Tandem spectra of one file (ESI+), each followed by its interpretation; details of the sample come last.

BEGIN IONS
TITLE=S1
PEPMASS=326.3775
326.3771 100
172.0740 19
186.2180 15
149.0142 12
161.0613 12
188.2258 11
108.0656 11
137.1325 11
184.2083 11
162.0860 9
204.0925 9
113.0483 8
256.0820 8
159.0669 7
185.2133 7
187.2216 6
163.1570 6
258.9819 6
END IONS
Best ion formula, uncertain: C22H48N+. Observed at 467 s.

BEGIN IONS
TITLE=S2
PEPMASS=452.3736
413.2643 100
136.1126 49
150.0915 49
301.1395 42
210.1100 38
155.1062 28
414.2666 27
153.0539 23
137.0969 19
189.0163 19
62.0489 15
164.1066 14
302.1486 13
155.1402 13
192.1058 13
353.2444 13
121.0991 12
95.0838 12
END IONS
Best ion formula, uncertain: C27H50NO4+. Some main peaks are unassigned, so the spectrum may be mixed. Observed at 587 s.

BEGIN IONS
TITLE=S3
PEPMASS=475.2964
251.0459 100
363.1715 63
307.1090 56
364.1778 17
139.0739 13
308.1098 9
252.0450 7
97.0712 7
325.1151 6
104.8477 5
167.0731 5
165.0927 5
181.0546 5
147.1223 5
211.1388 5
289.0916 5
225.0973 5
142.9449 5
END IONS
[M+H]+ of C28H43O4P; best candidate, uncertain: bis(2,4-ditert-butylphenyl) hydrogen phosphate, CC(C)(C)c1ccc(OP(=O)(O)Oc2ccc(C(C)(C)C)cc2C(C)(C)C)c(C(C)(C)C)c1. Likely class: Organic phosphoric acids and derivatives. Confidence 0.66. Observed at 504 s.
Annotated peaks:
- 363.1715 C20H28O4P+
- 307.1090 C16H20O4P+
- 251.0459 C12H12O4P+
Candidates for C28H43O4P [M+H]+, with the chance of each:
- 0.66 bis(2,4-ditert-butylphenyl) hydrogen phosphate, CC(C)(C)c1ccc(OP(=O)(O)Oc2ccc(C(C)(C)C)cc2C(C)(C)C)c(C(C)(C)C)c1
- 0.34 something else

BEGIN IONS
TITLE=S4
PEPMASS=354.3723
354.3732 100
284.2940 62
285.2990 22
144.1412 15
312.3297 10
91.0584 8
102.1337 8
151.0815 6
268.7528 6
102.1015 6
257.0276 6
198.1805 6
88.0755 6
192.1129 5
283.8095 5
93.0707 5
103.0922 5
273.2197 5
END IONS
Best ion formula, uncertain: C23H48NO+. Confidence 0.81. Observed at 618 s.
Annotated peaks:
- 354.3732 precursor
- 284.2940 C18H38NO+ loss of C5H10
- 93.0707 C7H9+
- 88.0755 C4H10NO+
Candidates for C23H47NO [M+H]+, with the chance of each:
- 0.06 amylamine-C18:0, CCCCCCCCCCCCCCCCCC(=O)NCCCCC
- 0.05 N-(3-methylbutyl)octadecanamide, CCCCCCCCCCCCCCCCCC(=O)NCCC(C)C
- 0.03 N-undecyldodecanamide, CCCCCCCCCCCNC(=O)CCCCCCCCCCC
- 0.86 something else

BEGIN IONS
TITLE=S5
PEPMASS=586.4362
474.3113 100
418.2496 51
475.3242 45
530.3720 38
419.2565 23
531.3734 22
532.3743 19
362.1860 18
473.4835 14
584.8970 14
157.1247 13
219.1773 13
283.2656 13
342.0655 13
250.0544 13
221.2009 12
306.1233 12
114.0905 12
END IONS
C36H61NO3P+; most likely C36H60NO3P as [M+H]+. No structure assigned. Likely class: Benzene and substituted derivatives. This scan alone may not settle the call. Confidence 0.77. Observed at 713 s.
Annotated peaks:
- 530.3720 C32H53NO3P+ loss of C4H8
- 474.3113 C28H45NO3P+
- 418.2496 C24H37NO3P+
- 362.1860 C20H29NO3P+
- 306.1233 C16H21NO3P+
Candidates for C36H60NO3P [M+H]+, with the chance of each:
- 0.09 CCCCN(CCCC)P(=O)(Oc1ccc(C(C)(C)C)cc1C(C)(C)C)Oc1ccc(C(C)(C)C)cc1C(C)(C)C (in silico)
- 0.03 CC(C)(C)c1cc(C(C)(C)C)c(OP(N)(=O)Oc2c(C(C)(C)C)cc(C(C)(C)C)cc2C(C)(C)C)c(C(C)(C)C)c1 (in silico)
- 0.88 something else

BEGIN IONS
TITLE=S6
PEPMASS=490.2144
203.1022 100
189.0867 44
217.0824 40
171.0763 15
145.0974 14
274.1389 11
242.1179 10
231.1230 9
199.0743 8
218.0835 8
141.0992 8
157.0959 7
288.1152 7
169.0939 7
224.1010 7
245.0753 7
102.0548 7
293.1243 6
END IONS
Best ion formula, uncertain: C19H32N5O10+. Confidence 0.69. Observed at 37 s.
Annotated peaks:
- 288.1152 C6H18N5O8+
- 274.1389 C11H20N3O5+
- 242.1179 C15H16NO2+
- 217.0824 C8H13N2O5+
- 203.1022 C8H15N2O4+
- 199.0743 C13H11O2+
- 189.0867 C7H13N2O4+
- 171.0763 C7H11N2O3+
- 145.0974 C6H13N2O2+
- 102.0548 C4H8NO2+

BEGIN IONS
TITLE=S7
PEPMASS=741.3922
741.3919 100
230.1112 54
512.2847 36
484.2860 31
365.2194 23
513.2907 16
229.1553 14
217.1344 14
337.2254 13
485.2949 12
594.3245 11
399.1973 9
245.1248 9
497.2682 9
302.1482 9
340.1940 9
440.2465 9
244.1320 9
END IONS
Best ion formula, uncertain: C36H53N8O9+. Confidence 0.65. Observed at 213 s.
Annotated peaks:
- 741.3919 precursor
- 229.1553 C11H21N2O3+
- 217.1344 C13H17N2O+
Candidates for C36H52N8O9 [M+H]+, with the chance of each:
- 0.37 CCC(C)C(NC(=O)C1CCCN1C(=O)CNC(=O)C1CCCN1C(=O)C(N)Cc1ccccc1)C(=O)N1CCCC1C(=O)NC(CC(N)=O)C(=O)O
- 0.63 something else

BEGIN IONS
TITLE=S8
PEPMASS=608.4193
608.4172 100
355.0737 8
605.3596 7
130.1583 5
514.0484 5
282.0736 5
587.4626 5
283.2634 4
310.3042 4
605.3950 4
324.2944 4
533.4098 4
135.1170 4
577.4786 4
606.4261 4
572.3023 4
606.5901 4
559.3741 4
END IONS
Best ion formula, uncertain: C36H60NNaO3P+. Another ion of the same compound would help confirm this. Observed at 714 s.

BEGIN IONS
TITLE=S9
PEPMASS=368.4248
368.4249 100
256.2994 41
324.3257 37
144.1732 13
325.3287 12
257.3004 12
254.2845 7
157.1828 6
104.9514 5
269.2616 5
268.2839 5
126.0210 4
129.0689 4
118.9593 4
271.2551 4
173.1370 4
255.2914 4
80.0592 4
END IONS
C25H54N+; most likely C25H54N as [M]+. No structure assigned. Observed at 494 s.

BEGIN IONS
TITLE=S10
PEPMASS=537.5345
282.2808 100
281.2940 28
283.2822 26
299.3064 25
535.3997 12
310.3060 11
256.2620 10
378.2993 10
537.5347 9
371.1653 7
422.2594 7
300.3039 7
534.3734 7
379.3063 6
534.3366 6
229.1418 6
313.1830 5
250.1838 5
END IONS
Best ion formula, uncertain: C34H69N2O2+. The call may need more than this one scan. Confidence 0.61. Observed at 641 s.
Annotated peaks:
- 537.5347 precursor
- 299.3064 C18H39N2O+
- 282.2808 C18H36NO+
- 281.2940 C18H37N2+
- 256.2620 C16H34NO+
Candidates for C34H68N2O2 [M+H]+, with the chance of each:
- 0.36 N-[2-(hexadecanoylamino)ethyl]hexadecanamide, CCCCCCCCCCCCCCCC(=O)NCCNC(=O)CCCCCCCCCCCCCCC
- 0.64 something else

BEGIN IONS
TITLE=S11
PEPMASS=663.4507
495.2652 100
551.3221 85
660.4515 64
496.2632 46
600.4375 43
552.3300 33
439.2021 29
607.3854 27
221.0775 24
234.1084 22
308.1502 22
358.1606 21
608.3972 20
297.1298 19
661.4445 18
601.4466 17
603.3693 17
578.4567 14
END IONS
[M+H]+ of C42H63O4P; a weak lead is Tris(2,4-di-tert-butylphenyl)phosphate, CC(C)(C)c1ccc(OP(=O)(Oc2ccc(C(C)(C)C)cc2C(C)(C)C)Oc2ccc(C(C)(C)C)cc2C(C)(C)C)c(C(C)(C)C)c1 or something close to it. Some main peaks are unassigned, so the spectrum may be mixed. Observed at 594 s.

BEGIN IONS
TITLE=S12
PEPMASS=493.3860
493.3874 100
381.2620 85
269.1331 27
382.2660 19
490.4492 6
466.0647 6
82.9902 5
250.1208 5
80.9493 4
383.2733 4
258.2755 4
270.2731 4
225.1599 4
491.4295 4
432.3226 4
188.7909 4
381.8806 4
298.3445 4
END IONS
C28H54NaO5+; most likely C28H54O5 as [M+Na]+. No structure assigned. This scan alone may not settle the call. Confidence 0.78. Observed at 688 s.
Annotated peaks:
- 493.3874 precursor
- 383.2733 C20H40NaO5+
- 381.2620 C20H38NaO5+
Candidates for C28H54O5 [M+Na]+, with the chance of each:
- 0.17 2-ethylhexyl 6-[6-(2-ethylhexoxy)-6-oxohexoxy]hexanoate, CCCCC(CC)COC(=O)CCCCCOCCCCCC(=O)OCC(CC)CCCC
- 0.83 something else

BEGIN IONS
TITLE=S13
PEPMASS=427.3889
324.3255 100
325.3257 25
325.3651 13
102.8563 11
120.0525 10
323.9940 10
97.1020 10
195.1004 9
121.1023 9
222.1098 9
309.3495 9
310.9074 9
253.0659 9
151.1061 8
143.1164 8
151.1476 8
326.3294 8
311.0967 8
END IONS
Best ion formula, uncertain: C25H51N2O3+. Confidence 0.58. Observed at 442 s.
Annotated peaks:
- 324.3255 C21H42NO+
- 309.3495 C22H45+
- 195.1004 C11H15O3+
- 151.1476 C11H19+
- 143.1164 C7H15N2O+
- 121.1023 C9H13+
- 97.1020 C7H13+
Candidates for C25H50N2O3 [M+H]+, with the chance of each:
- 0.38 carboxymethyl-dimethyl-[3-(octadecanoylamino)propyl]azanium, CCCCCCCCCCCCCCCCCC(=O)NCCC[N+](C)(C)CC(=O)[O-]
- 0.05 CC(C)CCCCCCCCCCCCCCC(=O)NCCC[N+](C)(C)CC(=O)[O-]
- 0.57 something else

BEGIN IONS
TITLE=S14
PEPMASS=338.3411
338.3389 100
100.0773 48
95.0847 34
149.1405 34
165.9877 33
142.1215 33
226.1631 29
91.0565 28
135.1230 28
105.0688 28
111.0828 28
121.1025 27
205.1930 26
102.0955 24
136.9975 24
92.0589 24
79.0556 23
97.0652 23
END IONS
Best ion formula, uncertain: C22H44NO+. The call may need more than this one scan. Some main peaks are unassigned, so the spectrum may be mixed. Observed at 592 s.

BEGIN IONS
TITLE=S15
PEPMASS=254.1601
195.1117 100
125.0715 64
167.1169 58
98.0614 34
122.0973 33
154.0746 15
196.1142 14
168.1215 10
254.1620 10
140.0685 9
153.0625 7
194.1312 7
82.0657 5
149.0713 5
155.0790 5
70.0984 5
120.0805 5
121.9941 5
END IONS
[M+H]+ of C11H19N5O2; a weak lead is Verpacamide A, NC(N)=NCCCC1NC(=O)C2CCCN2C1=O or something close to it. Likely class: Carboxylic acids and derivatives. Confidence 0.64. Observed at 16 s.
Annotated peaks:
- 254.1620 precursor
- 195.1117 C10H15N2O2+ loss of CH5N3
- 167.1169 C9H15N2O+ loss of C2H5N3O
- 149.0713 C8H9N2O+
- 125.0715 C6H9N2O+
- 122.0973 C8H12N+
- 120.0805 C8H10N+
- 98.0614 C5H8NO+
- 82.0657 C5H8N+
Candidates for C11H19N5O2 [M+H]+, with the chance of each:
- 0.64 Verpacamide A, NC(N)=NCCCC1NC(=O)C2CCCN2C1=O
- 0.36 something else

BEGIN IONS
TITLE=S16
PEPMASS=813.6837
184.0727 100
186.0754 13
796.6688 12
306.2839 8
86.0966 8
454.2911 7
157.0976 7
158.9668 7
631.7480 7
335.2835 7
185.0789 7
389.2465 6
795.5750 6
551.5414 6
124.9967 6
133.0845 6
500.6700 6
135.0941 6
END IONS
Likely the lipid SM 42:2;O2 (C47H93N2O6P, [M+H]+). Confidence 0.75. Observed at 795 s.
Annotated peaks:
- 184.0727 C5H15NO4P+
- 157.0976 C7H13N2O2+
- 124.9967 C4HN2O3+
- 86.0966 C5H12N+

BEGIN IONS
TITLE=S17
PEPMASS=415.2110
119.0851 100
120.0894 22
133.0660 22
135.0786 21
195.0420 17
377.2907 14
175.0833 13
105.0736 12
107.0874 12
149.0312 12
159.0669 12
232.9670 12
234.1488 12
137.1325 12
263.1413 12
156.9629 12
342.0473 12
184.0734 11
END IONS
Best ion formula, uncertain: C22H32NaO6+. Observed at 334 s.

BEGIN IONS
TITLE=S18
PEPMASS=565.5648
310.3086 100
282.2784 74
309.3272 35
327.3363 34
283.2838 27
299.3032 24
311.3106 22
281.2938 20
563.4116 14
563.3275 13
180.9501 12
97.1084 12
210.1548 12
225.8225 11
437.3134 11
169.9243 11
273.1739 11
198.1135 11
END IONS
Best ion formula, uncertain: C36H73N2O2+. Confidence 0.58. Observed at 643 s.
Annotated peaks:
- 327.3363 C20H43N2O+
- 310.3086 C20H40NO+
- 309.3272 C20H41N2+
- 299.3032 C18H39N2O+
- 282.2784 C18H36NO+
- 281.2938 C18H37N2+
Candidates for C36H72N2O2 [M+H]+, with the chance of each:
- 0.30 N-[2-(hexadecanoylamino)ethyl]octadecanamide, CCCCCCCCCCCCCCCCCC(=O)NCCNC(=O)CCCCCCCCCCCCCCC
- 0.06 N-[4-(hexadecanoylamino)butyl]hexadecanamide, CCCCCCCCCCCCCCCC(=O)NCCCCNC(=O)CCCCCCCCCCCCCCC
- 0.64 something else

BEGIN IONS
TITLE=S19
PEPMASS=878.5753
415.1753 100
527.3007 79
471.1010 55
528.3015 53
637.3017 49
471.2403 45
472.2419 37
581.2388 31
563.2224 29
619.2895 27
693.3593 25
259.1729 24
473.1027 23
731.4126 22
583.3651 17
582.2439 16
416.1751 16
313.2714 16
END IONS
Best ion formula, uncertain: C45H85NO13P+. Confidence 0.58. Observed at 569 s.
Annotated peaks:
- 693.3593 C33H58O13P+
- 637.3017 C29H50O13P+
- 581.2388 C25H42O13P+
- 313.2714 C19H37O3+

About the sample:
Organism or sample type: Staphylococcus aureus
Instrument: maXis
Medium: Todd Hewitt agar
Study: ref Bacteria Firmicutes Bacilli Bacillales Staphylococcaceae Staphylococcus aureus VVP01
